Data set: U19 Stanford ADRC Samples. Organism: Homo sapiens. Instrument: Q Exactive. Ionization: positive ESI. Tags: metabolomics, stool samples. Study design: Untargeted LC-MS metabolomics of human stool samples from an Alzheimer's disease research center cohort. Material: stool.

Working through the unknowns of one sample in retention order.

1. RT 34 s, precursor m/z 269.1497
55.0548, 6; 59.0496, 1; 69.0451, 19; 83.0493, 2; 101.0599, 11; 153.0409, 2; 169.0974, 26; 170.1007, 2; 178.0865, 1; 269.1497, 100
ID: Best ion formula, uncertain: C13H21N2O4+.
Ranked candidates for C13H21N2O4 [M]+: O=C(O)CCCCn1cc[n+](CCCCC(=O)O)c1 (in silico) 17%; not listed 83%
Assigned peaks: 55.0548: C4H7+; 69.0451: C3H5N2+; 83.0493: C5H7O+ (loss of C8H14N2O3); 101.0599: C5H9O2+ (loss of C8H12N2O2); 169.0974: C8H13N2O2+ (loss of C5H8O2); 269.1497: C13H21N2O4+ (precursor)

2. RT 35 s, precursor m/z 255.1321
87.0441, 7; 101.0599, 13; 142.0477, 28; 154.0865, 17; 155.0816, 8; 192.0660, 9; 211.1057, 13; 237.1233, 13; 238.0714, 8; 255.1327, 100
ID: C10H20N2NaO4+; most likely C10H20N2O4 as [M+Na]+. No structure assigned. A better scan would help confirm this.
Assigned peaks: 87.0441: C4H7O2+ (loss of C6H13N2NaO2); 101.0599: C5H9O2+ (loss of C5H11N2NaO2); 142.0477: C4H9NNaO3+ (loss of C6H11NO); 154.0865: C8H12NO2+ (loss of C2H8NNaO2); 155.0816: C7H11N2O2+ (loss of C3H9NaO2); 211.1057: C8H16N2NaO3+ (loss of C2H4O); 255.1327: C10H20N2NaO4+ (precursor)

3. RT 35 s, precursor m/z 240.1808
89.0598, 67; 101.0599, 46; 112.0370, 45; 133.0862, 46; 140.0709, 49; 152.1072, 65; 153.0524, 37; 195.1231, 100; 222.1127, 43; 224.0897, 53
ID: The ion is C10H26NO5+. A better scan would help confirm this.
